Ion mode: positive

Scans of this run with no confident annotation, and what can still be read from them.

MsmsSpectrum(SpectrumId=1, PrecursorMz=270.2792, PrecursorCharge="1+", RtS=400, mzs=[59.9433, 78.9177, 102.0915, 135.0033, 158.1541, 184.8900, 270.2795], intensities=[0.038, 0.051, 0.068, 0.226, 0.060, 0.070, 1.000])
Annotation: Best ion formula, uncertain: C17H36NO+. This scan alone may not settle the call.

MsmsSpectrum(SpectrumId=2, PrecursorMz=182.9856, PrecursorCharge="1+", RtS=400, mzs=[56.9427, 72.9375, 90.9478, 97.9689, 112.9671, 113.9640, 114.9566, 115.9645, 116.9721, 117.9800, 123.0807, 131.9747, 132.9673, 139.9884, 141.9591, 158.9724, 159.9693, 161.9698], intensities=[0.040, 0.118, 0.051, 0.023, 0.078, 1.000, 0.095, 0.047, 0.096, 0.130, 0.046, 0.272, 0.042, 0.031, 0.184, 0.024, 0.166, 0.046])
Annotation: Reads as inorganic or metal-containing ion. (p = 0.80)

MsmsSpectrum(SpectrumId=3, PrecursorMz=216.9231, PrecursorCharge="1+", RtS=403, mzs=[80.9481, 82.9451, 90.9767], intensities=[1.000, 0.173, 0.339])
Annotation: Probably not a sample metabolite as such: salt cluster ion, C2O2ClF3Na3+. (p = 0.97)

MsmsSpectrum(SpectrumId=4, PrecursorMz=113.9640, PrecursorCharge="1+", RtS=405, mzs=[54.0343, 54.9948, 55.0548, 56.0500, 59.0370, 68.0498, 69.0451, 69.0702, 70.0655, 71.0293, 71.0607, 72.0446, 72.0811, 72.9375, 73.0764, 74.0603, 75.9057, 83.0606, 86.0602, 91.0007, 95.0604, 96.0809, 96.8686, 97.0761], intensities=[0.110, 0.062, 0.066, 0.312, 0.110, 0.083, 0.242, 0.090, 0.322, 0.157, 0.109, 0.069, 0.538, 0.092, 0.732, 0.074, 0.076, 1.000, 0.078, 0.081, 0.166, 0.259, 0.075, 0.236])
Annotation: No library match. Formula: undetermined.

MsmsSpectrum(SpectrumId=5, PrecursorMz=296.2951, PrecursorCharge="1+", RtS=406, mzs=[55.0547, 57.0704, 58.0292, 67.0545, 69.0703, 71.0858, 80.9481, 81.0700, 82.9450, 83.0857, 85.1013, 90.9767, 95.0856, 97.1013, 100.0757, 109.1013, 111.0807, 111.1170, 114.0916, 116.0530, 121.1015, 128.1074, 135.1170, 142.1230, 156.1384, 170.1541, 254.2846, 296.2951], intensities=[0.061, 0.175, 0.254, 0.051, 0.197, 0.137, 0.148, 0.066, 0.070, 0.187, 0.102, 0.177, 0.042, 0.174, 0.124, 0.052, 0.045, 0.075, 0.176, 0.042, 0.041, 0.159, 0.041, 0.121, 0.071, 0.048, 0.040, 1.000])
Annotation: Tentatively the lipid FA 18:1 amide of methylamine (C19H37NO, [M+H]+). (p = 0.55).
Peaks: 55.0547 C4H7+; 57.0704 C4H9+; 58.0292 C2H4NO+; 67.0545 C5H7+; 69.0703 C5H9+; 71.0858 C5H11+; 81.0700 C6H9+; 83.0857 C6H11+; 85.1013 C6H13+; 95.0856 C7H11+; 97.1013 C7H13+ (loss of C12H25NO); 100.0757 C5H10NO+ (loss of C14H28); 109.1013 C8H13+ (loss of C11H25NO); 111.0807 C7H11O+ (loss of C12H27N); 111.1170 C8H15+ (loss of C11H23NO); 114.0916 C6H12NO+ (loss of C13H26); 121.1015 C9H13+ (loss of C10H25NO); 128.1074 C7H14NO+ (loss of C12H24); 135.1170 C10H15+ (loss of C9H23NO); 142.1230 C8H16NO+ (loss of C11H22); 156.1384 C9H18NO+ (loss of C10H20); 170.1541 C10H20NO+ (loss of C9H18); 254.2846 C17H36N+ (loss of C2H2O); 296.2951 C19H38NO+ precursor

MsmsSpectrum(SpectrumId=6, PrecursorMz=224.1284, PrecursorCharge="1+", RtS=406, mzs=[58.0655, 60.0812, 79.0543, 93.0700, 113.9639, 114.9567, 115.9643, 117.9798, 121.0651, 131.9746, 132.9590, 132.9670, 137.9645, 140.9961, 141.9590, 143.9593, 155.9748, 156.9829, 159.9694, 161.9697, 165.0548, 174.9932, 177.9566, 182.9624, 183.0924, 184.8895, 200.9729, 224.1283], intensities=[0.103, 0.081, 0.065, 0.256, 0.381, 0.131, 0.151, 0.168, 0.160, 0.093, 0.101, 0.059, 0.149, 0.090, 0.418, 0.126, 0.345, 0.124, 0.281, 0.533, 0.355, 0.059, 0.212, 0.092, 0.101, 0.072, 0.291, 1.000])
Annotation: Best ion formula, uncertain: C12H18NO3+. Much of the strong signal is not assigned to this ion.

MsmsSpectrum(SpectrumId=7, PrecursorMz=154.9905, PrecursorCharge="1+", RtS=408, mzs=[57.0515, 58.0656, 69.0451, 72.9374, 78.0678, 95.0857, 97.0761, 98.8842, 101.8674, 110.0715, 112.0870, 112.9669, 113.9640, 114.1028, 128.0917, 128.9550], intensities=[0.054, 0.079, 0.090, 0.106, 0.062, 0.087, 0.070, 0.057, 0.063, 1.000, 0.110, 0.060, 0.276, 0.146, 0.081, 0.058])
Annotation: Probably not a sample metabolite as such: iron adduct ion, FeC4H7N2O+. This scan alone may not settle the call. (p = 0.93)

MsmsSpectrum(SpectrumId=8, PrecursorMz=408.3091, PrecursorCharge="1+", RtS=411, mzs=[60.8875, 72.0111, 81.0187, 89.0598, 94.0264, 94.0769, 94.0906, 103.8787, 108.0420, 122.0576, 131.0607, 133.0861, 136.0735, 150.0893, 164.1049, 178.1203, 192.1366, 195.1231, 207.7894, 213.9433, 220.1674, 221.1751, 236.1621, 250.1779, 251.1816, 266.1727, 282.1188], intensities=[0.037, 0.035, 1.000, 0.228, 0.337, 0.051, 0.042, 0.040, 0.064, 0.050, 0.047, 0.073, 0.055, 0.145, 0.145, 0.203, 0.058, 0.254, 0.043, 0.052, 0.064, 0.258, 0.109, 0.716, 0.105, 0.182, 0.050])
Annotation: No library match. Formula: undetermined. Small ions: 133.0861 C6H13O3+, 89.0598 C4H9O2+.

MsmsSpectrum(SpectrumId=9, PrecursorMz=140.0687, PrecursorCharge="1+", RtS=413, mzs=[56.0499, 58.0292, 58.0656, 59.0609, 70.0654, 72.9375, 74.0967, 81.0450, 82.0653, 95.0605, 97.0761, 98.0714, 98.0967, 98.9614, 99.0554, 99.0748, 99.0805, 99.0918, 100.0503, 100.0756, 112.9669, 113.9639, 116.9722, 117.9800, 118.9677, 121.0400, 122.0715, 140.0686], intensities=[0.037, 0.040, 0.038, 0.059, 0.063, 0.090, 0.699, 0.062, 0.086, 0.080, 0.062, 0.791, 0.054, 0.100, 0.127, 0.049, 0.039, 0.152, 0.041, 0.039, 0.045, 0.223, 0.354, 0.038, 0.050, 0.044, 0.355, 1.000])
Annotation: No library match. Formula: undetermined. Small ions: 100.0503 C3H6N3O+, 99.0554 C4H7N2O+, 98.0714 C4H8N3+, 95.0605 C5H7N2+, 81.0450 C4H5N2+, 70.0654 C4H8N+, 59.0609 C2H7N2+, 58.0292 C2H4NO+.

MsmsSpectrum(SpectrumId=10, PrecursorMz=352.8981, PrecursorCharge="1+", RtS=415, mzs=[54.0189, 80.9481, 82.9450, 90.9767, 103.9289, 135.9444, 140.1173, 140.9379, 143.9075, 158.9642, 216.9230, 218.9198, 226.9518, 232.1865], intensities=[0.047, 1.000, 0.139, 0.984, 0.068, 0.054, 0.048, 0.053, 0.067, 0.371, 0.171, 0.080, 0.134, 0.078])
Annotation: Reads as inorganic or metal-containing ion. (p = 0.80)

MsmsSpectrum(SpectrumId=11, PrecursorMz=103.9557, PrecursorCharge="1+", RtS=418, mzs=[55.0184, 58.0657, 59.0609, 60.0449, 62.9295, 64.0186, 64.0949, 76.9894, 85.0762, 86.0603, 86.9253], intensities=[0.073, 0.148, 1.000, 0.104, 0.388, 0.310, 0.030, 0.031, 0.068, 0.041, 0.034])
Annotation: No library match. Formula: undetermined.

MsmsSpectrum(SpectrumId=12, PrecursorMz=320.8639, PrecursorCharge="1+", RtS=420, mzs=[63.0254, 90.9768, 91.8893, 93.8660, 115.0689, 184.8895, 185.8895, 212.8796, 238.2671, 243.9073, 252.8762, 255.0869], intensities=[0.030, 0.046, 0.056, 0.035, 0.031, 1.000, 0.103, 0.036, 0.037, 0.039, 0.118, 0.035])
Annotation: Reads as inorganic or metal-containing ion. (p = 0.80)

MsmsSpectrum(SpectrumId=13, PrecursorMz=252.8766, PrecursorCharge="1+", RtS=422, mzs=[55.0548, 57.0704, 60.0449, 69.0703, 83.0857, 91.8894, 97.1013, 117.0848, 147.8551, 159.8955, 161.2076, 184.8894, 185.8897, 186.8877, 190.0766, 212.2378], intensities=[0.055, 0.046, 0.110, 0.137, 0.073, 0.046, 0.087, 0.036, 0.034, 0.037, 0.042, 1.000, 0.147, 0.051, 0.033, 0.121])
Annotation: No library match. Formula: undetermined.

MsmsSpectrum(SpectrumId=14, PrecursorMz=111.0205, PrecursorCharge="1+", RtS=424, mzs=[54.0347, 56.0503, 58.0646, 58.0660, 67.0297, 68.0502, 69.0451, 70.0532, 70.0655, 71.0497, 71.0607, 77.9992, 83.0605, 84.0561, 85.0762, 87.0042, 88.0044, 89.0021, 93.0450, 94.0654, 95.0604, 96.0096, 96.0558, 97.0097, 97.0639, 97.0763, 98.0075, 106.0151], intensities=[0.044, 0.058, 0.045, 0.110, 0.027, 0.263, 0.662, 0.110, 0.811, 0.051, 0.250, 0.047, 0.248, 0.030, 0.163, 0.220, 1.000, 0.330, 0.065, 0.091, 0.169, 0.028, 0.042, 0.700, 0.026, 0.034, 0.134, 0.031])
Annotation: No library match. Formula: undetermined.

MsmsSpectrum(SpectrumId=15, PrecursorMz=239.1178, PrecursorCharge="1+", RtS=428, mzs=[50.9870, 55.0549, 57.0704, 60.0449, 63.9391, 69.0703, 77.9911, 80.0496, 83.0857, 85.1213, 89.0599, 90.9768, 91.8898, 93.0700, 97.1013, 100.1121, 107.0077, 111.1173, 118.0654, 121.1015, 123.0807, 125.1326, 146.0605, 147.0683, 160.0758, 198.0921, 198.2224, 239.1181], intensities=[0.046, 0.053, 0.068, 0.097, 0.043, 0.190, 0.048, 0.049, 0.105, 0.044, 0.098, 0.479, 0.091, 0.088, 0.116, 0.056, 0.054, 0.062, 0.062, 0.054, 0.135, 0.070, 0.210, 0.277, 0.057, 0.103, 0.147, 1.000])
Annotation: Best ion formula, uncertain: C15H15N2O+. This scan alone may not settle the call. (p = 0.70).
Peaks: 55.0549 C4H7+ (loss of C11H8N2O); 57.0704 C4H9+ (loss of C11H6N2O); 60.0449 C2H6NO+ (loss of C13H9N); 69.0703 C5H9+ (loss of C10H6N2O); 80.0496 C5H6N+ (loss of C10H9NO); 93.0700 C7H9+ (loss of C8H6N2O); 118.0654 C8H8N+ (loss of C7H7NO); 123.0807 C8H11O+ (loss of C7H4N2); 146.0605 C9H8NO+ (loss of C6H7N); 147.0683 C9H9NO+•; 160.0758 C10H10NO+ (loss of C5H5N); 198.0921 C13H12NO+ (loss of C2H3N); 239.1181 C15H15N2O+ precursor
